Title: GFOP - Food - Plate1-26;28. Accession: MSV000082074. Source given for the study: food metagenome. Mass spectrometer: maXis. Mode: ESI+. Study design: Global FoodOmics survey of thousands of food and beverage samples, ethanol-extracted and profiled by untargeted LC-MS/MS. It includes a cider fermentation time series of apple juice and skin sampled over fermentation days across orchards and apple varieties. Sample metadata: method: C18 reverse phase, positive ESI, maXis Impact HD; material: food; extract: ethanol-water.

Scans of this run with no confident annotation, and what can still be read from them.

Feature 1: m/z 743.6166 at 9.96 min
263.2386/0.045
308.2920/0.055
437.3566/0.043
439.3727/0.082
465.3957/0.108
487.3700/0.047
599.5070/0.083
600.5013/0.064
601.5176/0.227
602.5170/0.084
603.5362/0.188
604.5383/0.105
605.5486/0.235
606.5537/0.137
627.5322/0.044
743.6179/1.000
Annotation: Ion formula probably C47H83O6+.

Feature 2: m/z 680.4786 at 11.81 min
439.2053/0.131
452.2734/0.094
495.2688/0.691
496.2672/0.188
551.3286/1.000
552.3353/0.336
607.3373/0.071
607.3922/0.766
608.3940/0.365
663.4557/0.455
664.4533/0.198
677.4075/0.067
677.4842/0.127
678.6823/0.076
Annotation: Likely Tris(2,4-di-tert-butylphenyl)phosphate, CC(C)(C)c1ccc(OP(=O)(Oc2ccc(C(C)(C)C)cc2C(C)(C)C)Oc2ccc(C(C)(C)C)cc2C(C)(C)C)c(C(C)(C)C)c1 (C42H63O4P, [M+NH4]+). Likely class: Organic phosphoric acids and derivatives.
Chance of each structure for C42H63O4P [M+NH4]+: Tris(2,4-di-tert-butylphenyl)phosphate, CC(C)(C)c1ccc(OP(=O)(Oc2ccc(C(C)(C)C)cc2C(C)(C)C)Oc2ccc(C(C)(C)C)cc2C(C)(C)C)c(C(C)(C)C)c1 (0.79) | none of these (0.21)

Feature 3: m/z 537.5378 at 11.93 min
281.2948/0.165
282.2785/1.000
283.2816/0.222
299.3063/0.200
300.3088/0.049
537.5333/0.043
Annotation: Tentatively N-[2-(hexadecanoylamino)ethyl]hexadecanamide, CCCCCCCCCCCCCCCC(=O)NCCNC(=O)CCCCCCCCCCCCCCC or a related isomer (C34H68N2O2, [M+H]+). Likely class: Fatty Acyls.
Chance of each structure for C34H68N2O2 [M+H]+: N-[2-(hexadecanoylamino)ethyl]hexadecanamide, CCCCCCCCCCCCCCCC(=O)NCCNC(=O)CCCCCCCCCCCCCCC (0.68) | none of these (0.32)

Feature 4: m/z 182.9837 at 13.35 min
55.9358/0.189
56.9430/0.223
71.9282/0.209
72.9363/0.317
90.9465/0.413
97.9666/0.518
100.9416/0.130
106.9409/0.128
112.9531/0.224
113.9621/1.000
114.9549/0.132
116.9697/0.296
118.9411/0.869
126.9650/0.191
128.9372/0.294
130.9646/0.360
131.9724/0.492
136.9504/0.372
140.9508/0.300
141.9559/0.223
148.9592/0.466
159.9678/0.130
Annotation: Reads as inorganic or metal-containing ion.
